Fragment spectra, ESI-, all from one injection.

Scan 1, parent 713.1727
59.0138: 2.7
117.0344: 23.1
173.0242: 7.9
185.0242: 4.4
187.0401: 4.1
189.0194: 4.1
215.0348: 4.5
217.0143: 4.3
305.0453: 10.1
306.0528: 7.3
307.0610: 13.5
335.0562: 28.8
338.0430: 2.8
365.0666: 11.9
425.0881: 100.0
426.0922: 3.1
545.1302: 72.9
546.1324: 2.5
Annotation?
Likely formula C34H34O17 ([M-H]-, ion C34H33O17-). Likely class: Flavonoids. CE 27.5.

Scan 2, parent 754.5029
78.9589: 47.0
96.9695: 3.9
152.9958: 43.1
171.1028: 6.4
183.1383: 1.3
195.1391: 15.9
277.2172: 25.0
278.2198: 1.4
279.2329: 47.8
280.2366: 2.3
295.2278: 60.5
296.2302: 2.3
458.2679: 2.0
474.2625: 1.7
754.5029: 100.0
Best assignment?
Probably PE 36:4;O, C41H74NO9P, as [M-H]-. CE 27.5.

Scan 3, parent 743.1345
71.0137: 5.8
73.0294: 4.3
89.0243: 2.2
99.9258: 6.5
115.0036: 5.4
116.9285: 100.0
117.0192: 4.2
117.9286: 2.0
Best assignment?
By mass alone: 115.0036 C4H3O4-, 71.0137 C3H3O2-. No confident formula. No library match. CE 27.5.

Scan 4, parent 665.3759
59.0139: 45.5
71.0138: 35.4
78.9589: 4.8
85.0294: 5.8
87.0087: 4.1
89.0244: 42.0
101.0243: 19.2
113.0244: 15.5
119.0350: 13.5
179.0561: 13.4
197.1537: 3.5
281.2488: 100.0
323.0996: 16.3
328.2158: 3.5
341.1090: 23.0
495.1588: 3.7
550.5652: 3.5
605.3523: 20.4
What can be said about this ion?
Tentative composition C32H57O14-. CE 27.5.
Ranked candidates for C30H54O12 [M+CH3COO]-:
- 0.07 CCCCCCCCC=CCCCCCCCC(=O)OCC1OC(OC2(CO)OC(CO)C(O)C2O)C(O)C(O)C1O
- 0.05 CCCCCCCCC=CCCCCCCCC(=O)OCC1OC(OC2OC(CO)C(O)C(O)C2O)C(O)C(O)C1O
- 0.03 CCCCCCCCC=CCCCCCCCC(=O)OCC1OC(CO)(OC2OC(CO)C(O)C(O)C2O)C(O)C1O
- 0.03 CCCCCCCCC=CCCCCCCCC(=O)OCC1(OC2OC(CO)C(O)C(O)C2O)OC(CO)C(O)C1O
- 0.82 something else

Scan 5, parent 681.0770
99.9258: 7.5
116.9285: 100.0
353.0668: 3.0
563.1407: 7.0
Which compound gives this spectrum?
Reads as inorganic or metal-containing ion. CE 27.5.

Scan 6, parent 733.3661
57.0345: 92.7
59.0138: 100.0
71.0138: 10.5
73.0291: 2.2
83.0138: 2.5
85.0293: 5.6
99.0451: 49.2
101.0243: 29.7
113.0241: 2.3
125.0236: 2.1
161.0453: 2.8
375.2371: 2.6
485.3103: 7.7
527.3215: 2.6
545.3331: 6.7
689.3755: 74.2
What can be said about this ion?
Mass differences fit CO2 to 689.3755. By mass alone: 99.0451 C5H7O2-, 59.0138 C2H3O2-, 57.0345 C3H5O-. Formula candidates: C35H57O16- 0.75. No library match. CE 27.5.

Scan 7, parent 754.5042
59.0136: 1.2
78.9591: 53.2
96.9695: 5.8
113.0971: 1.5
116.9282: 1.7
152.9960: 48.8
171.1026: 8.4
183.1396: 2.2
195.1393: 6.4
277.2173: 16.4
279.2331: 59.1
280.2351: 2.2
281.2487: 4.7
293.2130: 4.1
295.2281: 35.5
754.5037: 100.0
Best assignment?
Likely formula C41H74NO9P ([M-H]-, ion C41H73NO9P-). CE 27.5.

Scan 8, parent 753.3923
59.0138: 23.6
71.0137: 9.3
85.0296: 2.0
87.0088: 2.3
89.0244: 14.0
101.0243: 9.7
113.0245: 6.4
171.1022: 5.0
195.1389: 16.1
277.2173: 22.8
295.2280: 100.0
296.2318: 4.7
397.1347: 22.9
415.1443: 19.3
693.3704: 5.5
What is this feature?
By mass alone: 101.0243 C4H5O3-, 89.0244 C3H5O3-, 59.0138 C2H3O2-. Formula candidates: C35H61O17- 0.82. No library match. CE 27.5.

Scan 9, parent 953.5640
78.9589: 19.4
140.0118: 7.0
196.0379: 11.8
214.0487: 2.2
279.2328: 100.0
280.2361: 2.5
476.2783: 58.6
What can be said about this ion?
Tentative composition C46H87N2O14P2-. Likely class: Glycerophospholipids. CE 27.5.

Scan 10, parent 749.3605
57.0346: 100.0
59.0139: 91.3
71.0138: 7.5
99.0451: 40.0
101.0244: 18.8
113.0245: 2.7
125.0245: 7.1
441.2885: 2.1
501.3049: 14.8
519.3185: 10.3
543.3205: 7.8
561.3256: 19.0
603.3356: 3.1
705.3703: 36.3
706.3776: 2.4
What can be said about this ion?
Mass differences fit CO2 to 705.3703. Tentative composition C35H57O17-. CE 27.5.

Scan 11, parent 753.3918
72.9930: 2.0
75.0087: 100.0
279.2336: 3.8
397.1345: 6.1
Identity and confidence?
By mass alone: 75.0087 C2H3O3-. Formula candidates: C35H61O17- 0.89. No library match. CE 27.5.

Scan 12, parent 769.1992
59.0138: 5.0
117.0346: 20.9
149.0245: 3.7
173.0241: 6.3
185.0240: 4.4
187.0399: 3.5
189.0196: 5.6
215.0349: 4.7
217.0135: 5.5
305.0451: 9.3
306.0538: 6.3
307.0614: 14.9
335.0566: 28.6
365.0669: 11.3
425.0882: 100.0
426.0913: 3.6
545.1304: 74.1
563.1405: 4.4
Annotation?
[M-H]- of C37H38O18; a weak lead is COc1cc(C=CC(=O)OC2C(c3c(O)c(C4OC(CO)C(O)C(O)C4O)c(O)c4c(=O)cc(-c5ccc(O)cc5)oc34)OCC(O)C2O)cc(OC)c1O or something close to it. Likely class: Flavonoids. CE 27.5.
Ranked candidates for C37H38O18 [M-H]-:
- 0.06 COc1cc(C=CC(=O)OC2C(c3c(O)c(C4OC(CO)C(O)C(O)C4O)c(O)c4c(=O)cc(-c5ccc(O)cc5)oc34)OCC(O)C2O)cc(OC)c1O
- 0.05 COc1cc(C=CC(=O)OC2C(c3c(O)c(C4OCC(O)C(O)C4O)c(O)c4c(=O)cc(-c5ccc(O)cc5)oc34)OC(CO)C(O)C2O)cc(OC)c1O
- 0.89 something else

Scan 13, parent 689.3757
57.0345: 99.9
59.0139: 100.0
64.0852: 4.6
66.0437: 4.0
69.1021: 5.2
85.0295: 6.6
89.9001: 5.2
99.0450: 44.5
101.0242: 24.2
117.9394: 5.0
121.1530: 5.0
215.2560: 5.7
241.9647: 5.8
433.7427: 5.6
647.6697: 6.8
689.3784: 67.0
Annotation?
By mass alone: 99.0450 C5H7O2-, 59.0139 C2H3O2-, 57.0345 C3H5O-. Formula candidates: C34H57O14- 0.74. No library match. CE 27.5.

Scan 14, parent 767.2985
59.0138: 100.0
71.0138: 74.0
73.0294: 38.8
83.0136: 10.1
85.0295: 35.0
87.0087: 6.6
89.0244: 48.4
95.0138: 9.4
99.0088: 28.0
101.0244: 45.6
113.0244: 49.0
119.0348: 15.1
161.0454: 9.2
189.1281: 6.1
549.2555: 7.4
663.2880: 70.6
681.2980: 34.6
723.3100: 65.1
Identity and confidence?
Mass differences fit C3H2O3 to 681.2980. Tentative composition C33H51O20-. CE 27.5.

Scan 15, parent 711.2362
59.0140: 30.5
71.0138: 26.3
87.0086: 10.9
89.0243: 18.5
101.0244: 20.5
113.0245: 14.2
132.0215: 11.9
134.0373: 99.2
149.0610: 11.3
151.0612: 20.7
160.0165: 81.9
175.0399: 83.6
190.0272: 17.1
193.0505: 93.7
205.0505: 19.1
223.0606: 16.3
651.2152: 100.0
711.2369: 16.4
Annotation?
Mass differences fit C2H4O2 to 651.2152. By mass alone: 151.0612 C5H11O5-, 71.0138 C3H3O2-, 59.0140 C2H3O2-. Formula candidates: C29H43O20- 0.76. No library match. CE 27.5.

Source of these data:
Organism listed for the study: Triticum aestivum
MS platform: Q Exactive
Study: Reference metabolome of Triticum aestivum, several tissues, redundant spectra removed
